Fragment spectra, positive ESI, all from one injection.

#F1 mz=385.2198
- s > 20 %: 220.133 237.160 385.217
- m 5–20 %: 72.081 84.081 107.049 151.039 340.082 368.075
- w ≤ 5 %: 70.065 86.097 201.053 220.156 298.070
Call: By mass alone: 107.049 C7H7O+, 86.097 C5H12N+, 84.081 C5H10N+, 72.081 C4H10N+, 70.065 C4H8N+. RT 9.4 min. Energy setting: 30.

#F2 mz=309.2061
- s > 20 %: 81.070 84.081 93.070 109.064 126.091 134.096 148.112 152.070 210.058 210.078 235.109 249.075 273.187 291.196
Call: Losses from the precursor: H2O to 291.196. By mass alone: 134.096 C9H12N+, 109.064 C7H9O+, 93.070 C7H9+, 84.081 C5H10N+, 81.070 C6H9+. RT 9.4 min. Energy setting: 30.

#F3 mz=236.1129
- s > 20 %: 159.065 [C7H11O4+ (C2H7NO2 lost)]
- m 5–20 %: 57.034 [C3H5O+ (C6H13NO5 lost)] 100.076
Call: Tentatively triacetin, CC(=O)OCC(COC(C)=O)OC(C)=O or a related isomer (C9H14O6, [M+NH4]+). RT 9.4 min. Energy setting: 30.
Possible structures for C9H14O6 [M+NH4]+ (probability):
triacetin, CC(=O)OCC(COC(C)=O)OC(C)=O 48%
something else 52%

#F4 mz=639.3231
- s > 20 %: 70.065 [C4H8N+] 86.097 [C5H12N+] 116.071 [C5H10NO2+] 120.081 [C8H10N+] 236.114 [C9H18NO6+] 263.139 [C14H19N2O3+] 331.081 [C17H15O7+] 359.180 470.228 [C22H34N2O9+•] 493.133
- m 5–20 %: 218.102 [C9H16NO5+] 295.166 [C15H23N2O4+] 323.160 [C16H23N2O5+] 377.191 [C16H29N2O8+]
Call: C30H47N4O11+; most likely C30H46N4O11 as [M+H]+. No structure assigned. Likely class: Carboxylic acids and derivatives. A better scan would help confirm this. RT 9.4 min. Energy setting: 30.
Possible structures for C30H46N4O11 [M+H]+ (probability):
CCC(C)C(NC(=O)C(NCC(=O)C(O)C(O)C(O)CO)C(C)O)C(=O)NC(Cc1ccccc1)C(=O)N1CCCC1C(=O)O (in silico) 18%
something else 82%

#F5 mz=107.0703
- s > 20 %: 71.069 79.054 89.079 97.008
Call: Tentative composition C4H11O3+. A better scan would help confirm this. Some main peaks are unassigned, so the spectrum may be mixed. RT 9.5 min. Energy setting: 30.

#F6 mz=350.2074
- s > 20 %: 86.097 [C5H12N+] 120.081 [C8H10N+] 157.134 [C8H17N2O+ (C10H11NO3 lost)] 166.087 [C9H12NO2+ (C9H16N2O2 lost)] 185.129 [C9H17N2O2+ (C9H11NO2 lost)]
- m 5–20 %: 68.008 121.894 281.912 325.955
Call: Tentatively Ile-Ala-Phe, CCC(C)C(N)C(=O)NC(C)C(=O)NC(Cc1ccccc1)C(=O)O or a related isomer (C18H27N3O4, [M+H]+). Likely class: Polypeptides. RT 9.5 min. Energy setting: 30.
Possible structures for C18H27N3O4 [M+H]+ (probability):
Ile-Ala-Phe, CCC(C)C(N)C(=O)NC(C)C(=O)NC(Cc1ccccc1)C(=O)O 42%
Leu-Ala-Phe, CC(C)CC(N)C(=O)NC(C)C(=O)NC(Cc1ccccc1)C(=O)O 6%
something else 52%

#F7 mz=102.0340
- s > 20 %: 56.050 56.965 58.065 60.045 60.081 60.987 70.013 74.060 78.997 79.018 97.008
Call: No annotation. The spectrum may be mixed. RT 9.5 min. Energy setting: 30.

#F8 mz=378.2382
- s > 20 %: 86.097 [C5H12N+] 120.081 [C8H10N+] 233.165 [C14H21N2O+ (C6H11NO3 lost)] 261.160 [C15H21N2O2+ (C5H11NO2 lost)] 278.186 [C15H24N3O2+ (C5H8O2 lost)] 319.166 [C17H23N2O4+ (C3H9N lost)] 360.158
- m 5–20 %: 70.065 [C4H8N+] 245.165 [C15H21N2O+ (C5H11NO3 lost)] 250.192 [C14H24N3O+ (C6H8O3 lost)] 273.160 [C16H21N2O2+ (C4H11NO2 lost)] 296.195 318.180 332.163
Call: C20H32N3O4+; most likely C20H31N3O4 as [M+H]+. No structure assigned. A better scan would help confirm this. The spectrum may be mixed. RT 9.5 min. Energy setting: 30.
Possible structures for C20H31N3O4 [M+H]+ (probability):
Ile-Phe-Val, CCC(C)C(N)C(=O)NC(Cc1ccccc1)C(=O)NC(C(=O)O)C(C)C 21%
Leu-Phe-Val, CC(C)CC(N)C(=O)NC(Cc1ccccc1)C(=O)NC(C(=O)O)C(C)C 5%
Leu-Val-Phe, CC(C)CC(N)C(=O)NC(C(=O)NC(Cc1ccccc1)C(=O)O)C(C)C 4%
something else 70%

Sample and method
MS platform: Thermo Q Exactive Orbitrap
This injection: run type: pooled QC; chromatography: Reversed phase; Thermo Hypersil GOLD aQ (100 x 2.1mm,1.9um); material: Feces
Project: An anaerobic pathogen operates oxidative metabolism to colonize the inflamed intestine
